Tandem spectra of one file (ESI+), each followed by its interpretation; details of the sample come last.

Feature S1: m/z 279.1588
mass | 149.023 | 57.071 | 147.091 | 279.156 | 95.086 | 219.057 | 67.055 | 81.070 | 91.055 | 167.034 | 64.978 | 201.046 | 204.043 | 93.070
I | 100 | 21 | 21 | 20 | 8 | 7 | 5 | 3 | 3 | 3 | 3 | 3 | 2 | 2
Tentatively Dibutyl phthalate, CCCCOC(=O)c1ccccc1C(=O)OCCCC or a related isomer (C16H22O4, [M+H]+). Likely class: Benzene and substituted derivatives. Confidence 0.64. Eluted at 637 s.
Peak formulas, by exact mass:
  m/z 279.156 C16H23O4+ precursor
  m/z 149.023 C8H5O3+
  m/z 95.086 C7H11+
  m/z 67.055 C5H7+
  m/z 57.071 C4H9+
Chance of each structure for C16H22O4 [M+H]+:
  Dibutyl phthalate, CCCCOC(=O)c1ccccc1C(=O)OCCCC 0.64
  Diisobutyl phthalate, CC(C)COC(=O)c1ccccc1C(=O)OCC(C)C 0.08
  none of these 0.28

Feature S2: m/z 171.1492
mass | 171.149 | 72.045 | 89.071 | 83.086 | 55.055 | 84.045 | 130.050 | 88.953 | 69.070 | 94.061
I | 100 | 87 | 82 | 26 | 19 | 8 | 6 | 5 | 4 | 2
Likely formula C9H18N2O ([M+H]+, ion C9H19N2O+). Confidence 0.88. Eluted at 653 s.
Peak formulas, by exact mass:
  m/z 171.149 C9H19N2O+ precursor
  m/z 89.071 C3H9N2O+ (loss of C6H10)
  m/z 84.045 C4H6NO+ (loss of C5H13N)
  m/z 83.086 C6H11+ (loss of C3H8N2O)
  m/z 72.045 C3H6NO+ (loss of C6H13N)
  m/z 69.070 C5H9+
  m/z 55.055 C4H7+
Chance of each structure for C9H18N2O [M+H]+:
  3-Cyclohexyl-1,1-dimethylurea, CN(C)C(=O)NC1CCCCC1 0.35
  none of these 0.65

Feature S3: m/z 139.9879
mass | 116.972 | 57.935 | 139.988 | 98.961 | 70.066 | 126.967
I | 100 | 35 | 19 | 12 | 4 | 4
Likely inorganic or metal-containing ion. Confidence 0.80. Eluted at 632 s.

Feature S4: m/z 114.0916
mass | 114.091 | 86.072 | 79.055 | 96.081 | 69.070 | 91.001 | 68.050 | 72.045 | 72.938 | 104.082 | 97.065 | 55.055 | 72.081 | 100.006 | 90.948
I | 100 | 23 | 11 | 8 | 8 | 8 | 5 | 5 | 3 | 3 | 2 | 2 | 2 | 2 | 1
[M+H]+ of C6H11NO; best candidate, uncertain: Caprolactam, OC1=NCCCCC1. Confidence 0.65. Eluted at 651 s.
Peak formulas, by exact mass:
  m/z 114.091 C6H12NO+ precursor
  m/z 97.065 C6H9O+ (loss of NH3)
  m/z 96.081 C6H10N+ (loss of H2O)
  m/z 79.055 C6H7+ (loss of H2O + NH3)
  m/z 72.081 C4H10N+ (loss of C2H2O)
  m/z 72.045 C3H6NO+ (loss of C3H6)
  m/z 69.070 C5H9+ (loss of CH3NO)
  m/z 68.050 C4H6N+ (loss of C2H6O)
  m/z 55.055 C4H7+ (loss of C2H5NO)
Chance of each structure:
  Caprolactam, OC1=NCCCCC1 as [M+H]+ 0.65
  Aminocaproic acid, NCCCCCC(=O)O as [M+H-H2O]+ 0.04
  none of these 0.31

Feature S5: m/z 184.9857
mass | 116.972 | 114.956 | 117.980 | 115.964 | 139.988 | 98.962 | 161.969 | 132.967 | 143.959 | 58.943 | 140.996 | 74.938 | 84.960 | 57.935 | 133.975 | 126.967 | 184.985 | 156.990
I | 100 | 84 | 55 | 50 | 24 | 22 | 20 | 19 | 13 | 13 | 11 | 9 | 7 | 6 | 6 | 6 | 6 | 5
Likely inorganic or metal-containing ion. Confidence 0.80. Eluted at 652 s.

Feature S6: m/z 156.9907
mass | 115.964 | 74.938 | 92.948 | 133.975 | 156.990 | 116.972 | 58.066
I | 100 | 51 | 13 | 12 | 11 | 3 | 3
Likely inorganic or metal-containing ion. Confidence 0.80. Eluted at 630 s.

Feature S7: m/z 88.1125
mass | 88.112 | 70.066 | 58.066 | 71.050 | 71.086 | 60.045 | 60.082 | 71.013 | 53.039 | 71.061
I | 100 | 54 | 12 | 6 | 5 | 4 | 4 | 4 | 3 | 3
Likely formula C5H13N ([M+H]+, ion C5H14N+). Eluted at 644 s.

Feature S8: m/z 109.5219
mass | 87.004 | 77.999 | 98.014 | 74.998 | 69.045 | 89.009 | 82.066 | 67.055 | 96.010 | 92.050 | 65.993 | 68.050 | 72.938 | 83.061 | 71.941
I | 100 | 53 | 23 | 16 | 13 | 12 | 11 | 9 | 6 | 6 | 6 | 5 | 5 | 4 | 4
Unknown. Eluted at 645 s.

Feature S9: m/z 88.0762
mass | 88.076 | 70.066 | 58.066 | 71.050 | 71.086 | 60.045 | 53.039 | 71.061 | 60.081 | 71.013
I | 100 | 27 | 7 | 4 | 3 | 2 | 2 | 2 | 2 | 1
Likely formula C4H9NO ([M+H]+, ion C4H10NO+). Confidence 0.82. Eluted at 644 s.
Peak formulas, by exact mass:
  m/z 88.076 C4H10NO+ precursor
  m/z 71.050 C4H7O+ (loss of NH3)
  m/z 70.066 C4H8N+ (loss of H2O)
  m/z 60.081 C3H10N+ (loss of CO)
  m/z 60.045 C2H6NO+ (loss of C2H4)
  m/z 58.066 C3H8N+ (loss of CH2O)
  m/z 53.039 C4H5+ (loss of H2O + NH3)
Chance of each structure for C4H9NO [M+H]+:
  2-methylazetidin-2-ol, CC1(O)CCN1 0.07
  3-aminobut-3-en-2-ol, C=C(N)C(C)O 0.05
  1-imino-2-methylpropan-2-ol, CC(C)(O)C=N 0.03
  none of these 0.85

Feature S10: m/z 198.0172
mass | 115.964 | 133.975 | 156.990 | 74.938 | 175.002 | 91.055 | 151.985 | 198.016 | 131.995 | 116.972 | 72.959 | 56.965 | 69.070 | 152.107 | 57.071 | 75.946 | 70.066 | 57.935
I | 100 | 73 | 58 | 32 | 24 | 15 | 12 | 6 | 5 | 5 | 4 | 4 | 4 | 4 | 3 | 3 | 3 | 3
Likely inorganic or metal-containing ion. Confidence 0.80. Eluted at 635 s.

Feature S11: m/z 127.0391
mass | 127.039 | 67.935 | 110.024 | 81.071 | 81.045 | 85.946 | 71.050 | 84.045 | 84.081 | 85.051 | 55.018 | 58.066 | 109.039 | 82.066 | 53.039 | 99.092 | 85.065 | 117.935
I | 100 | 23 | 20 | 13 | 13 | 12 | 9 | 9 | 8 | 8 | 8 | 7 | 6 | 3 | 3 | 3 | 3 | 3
Neutral losses: C2H2O3 to 53.039. Fragments with one fitting formula: 81.045 C4H5N2+. Eluted at 645 s.

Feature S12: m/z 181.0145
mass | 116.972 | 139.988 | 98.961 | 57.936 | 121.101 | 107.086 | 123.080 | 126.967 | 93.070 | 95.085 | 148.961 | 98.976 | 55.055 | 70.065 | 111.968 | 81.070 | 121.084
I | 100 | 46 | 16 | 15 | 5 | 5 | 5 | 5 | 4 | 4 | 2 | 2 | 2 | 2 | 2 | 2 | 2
Likely inorganic or metal-containing ion. Confidence 0.80. Eluted at 633 s.

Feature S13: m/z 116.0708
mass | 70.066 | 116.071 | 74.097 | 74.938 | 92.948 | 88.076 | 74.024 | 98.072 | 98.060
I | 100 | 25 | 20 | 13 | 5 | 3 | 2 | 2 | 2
[M+H]+ of C5H9NO2, probably Proline, O=C(O)C1CCCN1. Likely class: Carboxylic acids and derivatives. Confidence 0.81. Eluted at 660 s.
Peak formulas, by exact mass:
  m/z 116.071 C5H10NO2+ precursor
  m/z 70.066 C4H8N+ pyrrolinium (proline/pyrrolidine immonium)
Chance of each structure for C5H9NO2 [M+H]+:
  Proline, O=C(O)C1CCCN1 0.81
  2-(prop-1-enylamino)acetic acid, CC=CNCC(=O)O 0.03
  none of these 0.16

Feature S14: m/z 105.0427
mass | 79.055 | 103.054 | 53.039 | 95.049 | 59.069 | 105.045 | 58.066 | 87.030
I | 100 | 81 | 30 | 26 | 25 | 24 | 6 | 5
Unassigned. Eluted at 638 s.

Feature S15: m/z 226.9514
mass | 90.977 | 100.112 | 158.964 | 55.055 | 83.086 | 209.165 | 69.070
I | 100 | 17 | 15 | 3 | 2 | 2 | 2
Likely salt cluster ion: C3H3O6Na4+. Confidence 0.97. Eluted at 648 s.

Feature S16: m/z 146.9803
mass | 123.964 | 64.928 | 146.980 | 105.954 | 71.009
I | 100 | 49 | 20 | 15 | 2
Likely inorganic or metal-containing ion. Confidence 0.80. Eluted at 657 s.

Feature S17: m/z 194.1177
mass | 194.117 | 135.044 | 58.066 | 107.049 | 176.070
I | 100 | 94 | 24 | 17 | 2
[M]+ of C11H16NO2; best candidate, uncertain: (4-carboxyphenyl)methyl-trimethylazanium, C[N+](C)(C)Cc1ccc(C(=O)O)cc1. Confidence 0.58. Eluted at 640 s.
Peak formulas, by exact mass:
  m/z 194.117 C11H16NO2+ precursor
  m/z 135.044 C8H7O2+ (loss of C3H9N)
  m/z 107.049 C7H7O+ (loss of C4H9NO)
  m/z 58.066 C3H8N+
Chance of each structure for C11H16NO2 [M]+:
  (4-carboxyphenyl)methyl-trimethylazanium, C[N+](C)(C)Cc1ccc(C(=O)O)cc1 0.58
  (3-carboxyphenyl)methyl-trimethylazanium, C[N+](C)(C)Cc1cccc(C(=O)O)c1 0.06
  none of these 0.36

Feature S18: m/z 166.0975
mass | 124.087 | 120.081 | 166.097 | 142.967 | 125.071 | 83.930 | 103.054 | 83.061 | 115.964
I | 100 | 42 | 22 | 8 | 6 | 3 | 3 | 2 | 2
Likely formula C8H11N3O ([M+H]+, ion C8H12N3O+). Confidence 0.87. Eluted at 655 s.
Peak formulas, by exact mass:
  m/z 166.097 C8H12N3O+ precursor
  m/z 125.071 C6H9N2O+ (loss of C2H3N)
  m/z 124.087 C6H10N3+ (loss of C2H2O)

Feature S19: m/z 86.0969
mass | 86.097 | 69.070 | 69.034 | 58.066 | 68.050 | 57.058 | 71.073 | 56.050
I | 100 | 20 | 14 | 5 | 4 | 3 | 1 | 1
Neutral losses: NH3 to 69.070, C2H4 to 58.066. Eluted at 633 s.

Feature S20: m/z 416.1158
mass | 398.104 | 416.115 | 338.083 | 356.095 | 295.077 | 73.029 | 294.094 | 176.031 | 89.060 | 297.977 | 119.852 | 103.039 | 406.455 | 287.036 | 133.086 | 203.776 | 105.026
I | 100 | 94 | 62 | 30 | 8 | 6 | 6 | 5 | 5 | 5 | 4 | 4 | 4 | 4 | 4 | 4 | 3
Likely formula C15H23NO11 ([M+Na]+, ion C15H23NNaO11+). Eluted at 657 s.

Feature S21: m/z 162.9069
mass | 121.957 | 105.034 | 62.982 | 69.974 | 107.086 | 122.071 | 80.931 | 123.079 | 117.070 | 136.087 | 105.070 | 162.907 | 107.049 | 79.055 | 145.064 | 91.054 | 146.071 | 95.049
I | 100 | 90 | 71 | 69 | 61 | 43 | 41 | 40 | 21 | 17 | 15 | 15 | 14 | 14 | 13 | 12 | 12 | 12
Not annotated. Eluted at 644 s.

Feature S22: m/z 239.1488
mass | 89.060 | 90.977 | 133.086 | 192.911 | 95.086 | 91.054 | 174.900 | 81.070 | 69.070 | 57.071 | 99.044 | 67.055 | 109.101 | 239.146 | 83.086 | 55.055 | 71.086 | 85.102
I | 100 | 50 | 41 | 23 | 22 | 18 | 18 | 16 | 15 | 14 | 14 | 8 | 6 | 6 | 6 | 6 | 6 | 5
Likely formula C10H22O6 ([M+H]+, ion C10H23O6+). Confidence 0.82. Eluted at 646 s.
Peak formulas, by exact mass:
  m/z 239.146 C10H23O6+ precursor
  m/z 133.086 C6H13O3+
  m/z 109.101 C8H13+
  m/z 99.044 C5H7O2+
  m/z 95.086 C7H11+
  m/z 91.054 C7H7+
  m/z 89.060 C4H9O2+
  m/z 85.102 C6H13+
  m/z 83.086 C6H11+
  m/z 81.070 C6H9+
  m/z 71.086 C5H11+
  m/z 69.070 C5H9+
  m/z 67.055 C5H7+
  m/z 57.071 C4H9+
  m/z 55.055 C4H7+
Chance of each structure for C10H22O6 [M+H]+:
  pentaethylene glycol, OCCOCCOCCOCCOCCO 0.24
  none of these 0.76

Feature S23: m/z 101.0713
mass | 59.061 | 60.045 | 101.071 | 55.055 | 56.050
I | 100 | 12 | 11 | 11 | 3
Likely formula C4H8N2O ([M+H]+, ion C4H9N2O+). Confidence 0.89. Eluted at 660 s.
Peak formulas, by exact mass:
  m/z 101.071 C4H9N2O+ precursor
  m/z 60.045 C2H6NO+ (loss of C2H3N)
  m/z 59.061 C2H7N2+ (loss of C2H2O)
Chance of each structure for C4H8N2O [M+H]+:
  N-(1-aminoethylidene)acetamide, CC(=O)N=C(C)N 0.05
  N'-ethenylacetohydrazide, C=CNNC(C)=O 0.05
  none of these 0.90

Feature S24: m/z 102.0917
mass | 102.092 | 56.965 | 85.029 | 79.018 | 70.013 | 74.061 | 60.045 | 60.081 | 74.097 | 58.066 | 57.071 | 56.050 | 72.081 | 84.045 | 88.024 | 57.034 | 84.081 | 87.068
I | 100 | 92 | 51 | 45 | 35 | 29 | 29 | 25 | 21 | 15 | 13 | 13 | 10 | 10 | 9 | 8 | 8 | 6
Neutral losses: CO to 74.097, C2H4 to 74.061, C2H2O to 60.081, C3H6 to 60.045. Fragments with one fitting formula: 84.081 C5H10N+, 74.061 C3H8NO+. Eluted at 642 s.

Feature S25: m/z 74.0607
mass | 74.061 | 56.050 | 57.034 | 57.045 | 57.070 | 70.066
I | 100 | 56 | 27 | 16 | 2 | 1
Tentative composition C3H8NO+. Confidence 0.89. Eluted at 631 s.
Peak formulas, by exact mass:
  m/z 74.061 C3H8NO+ precursor
  m/z 57.034 C3H5O+ (loss of NH3)
  m/z 56.050 C3H6N+ (loss of H2O)
Chance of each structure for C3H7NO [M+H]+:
  2-aminoprop-2-en-1-ol, C=C(N)CO 0.15
  N-Methylacetamide, CNC(C)=O 0.11
  Propanamide, CCC(N)=O 0.09
  3-aminoprop-2-en-1-ol, NC=CCO 0.08
  Aminoacetone, CC(=O)CN 0.07
  none of these 0.50

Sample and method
MS platform: Q Exactive Plus
Sample: run type: blank
Dataset: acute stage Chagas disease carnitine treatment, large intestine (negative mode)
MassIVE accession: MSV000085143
